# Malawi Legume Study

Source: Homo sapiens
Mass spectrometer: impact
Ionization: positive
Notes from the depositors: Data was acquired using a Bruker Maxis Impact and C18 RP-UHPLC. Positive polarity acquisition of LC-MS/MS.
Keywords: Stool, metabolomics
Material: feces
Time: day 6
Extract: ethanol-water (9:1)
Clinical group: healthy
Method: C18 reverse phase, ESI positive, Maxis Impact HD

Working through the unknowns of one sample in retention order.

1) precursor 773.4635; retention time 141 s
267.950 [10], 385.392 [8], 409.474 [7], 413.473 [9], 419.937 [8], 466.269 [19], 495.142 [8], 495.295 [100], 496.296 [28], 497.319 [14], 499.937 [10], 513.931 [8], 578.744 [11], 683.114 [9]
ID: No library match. No formula scored well.

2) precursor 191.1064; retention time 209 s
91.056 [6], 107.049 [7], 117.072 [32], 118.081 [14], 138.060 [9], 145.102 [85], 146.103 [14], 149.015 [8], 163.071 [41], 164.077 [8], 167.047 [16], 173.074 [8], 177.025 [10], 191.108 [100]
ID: Best ion formula, uncertain: C12H15O2+. Possibly formed in the source.

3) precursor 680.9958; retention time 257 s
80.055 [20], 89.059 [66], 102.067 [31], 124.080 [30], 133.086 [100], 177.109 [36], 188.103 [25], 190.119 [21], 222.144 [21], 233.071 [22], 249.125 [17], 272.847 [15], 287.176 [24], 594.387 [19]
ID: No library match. No formula scored well. Low-mass fragments fit 89.059 C4H9O2+. Commonly read as 89.059 (polyethylene glycol unit), though other structures fit.

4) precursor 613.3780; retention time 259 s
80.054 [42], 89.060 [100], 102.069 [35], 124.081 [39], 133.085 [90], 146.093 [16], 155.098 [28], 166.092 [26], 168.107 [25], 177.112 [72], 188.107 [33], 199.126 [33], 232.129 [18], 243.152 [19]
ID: Best ion formula, uncertain: C32H54NO10+. The selected precursor is its M+1 isotope peak. Confidence 0.55.

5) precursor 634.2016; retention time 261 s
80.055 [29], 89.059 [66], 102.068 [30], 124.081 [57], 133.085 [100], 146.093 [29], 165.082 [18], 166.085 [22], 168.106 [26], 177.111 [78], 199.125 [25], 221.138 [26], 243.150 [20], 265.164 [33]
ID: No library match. No formula scored well. Low-mass fragments fit 89.059 C4H9O2+. Commonly read as 89.059 (polyethylene glycol unit), though other structures fit.

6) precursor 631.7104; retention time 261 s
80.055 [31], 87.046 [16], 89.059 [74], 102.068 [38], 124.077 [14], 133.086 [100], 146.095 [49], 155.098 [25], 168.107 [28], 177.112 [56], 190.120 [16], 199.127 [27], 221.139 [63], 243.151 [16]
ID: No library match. No formula scored well. Low-mass fragments fit 124.077 C7H10NO+, 89.059 C4H9O2+. Commonly read as 89.059 (polyethylene glycol unit), though other structures fit.

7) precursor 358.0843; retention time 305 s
138.994 [100] C7H4ClO+, 139.998 [8], 140.965 [3], 140.991 [28], 141.992 [4], 174.095 [11], 216.090 [3], 246.903 [4], 256.997 [4], 267.936 [3], 315.022 [3], 319.003 [3], 331.064 [3], 347.682 [3]
ID: Composition C19H17ClNO4+; not identified further. A better scan would help confirm this. Confidence 0.97.

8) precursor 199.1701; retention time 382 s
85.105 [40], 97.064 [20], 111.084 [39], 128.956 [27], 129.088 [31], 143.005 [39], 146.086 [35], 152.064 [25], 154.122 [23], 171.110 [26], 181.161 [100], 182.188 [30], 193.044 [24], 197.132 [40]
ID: Likely formula C12H22O2 ([M+H]+, ion C12H23O2+). Some main peaks are unassigned, so the spectrum may be mixed.
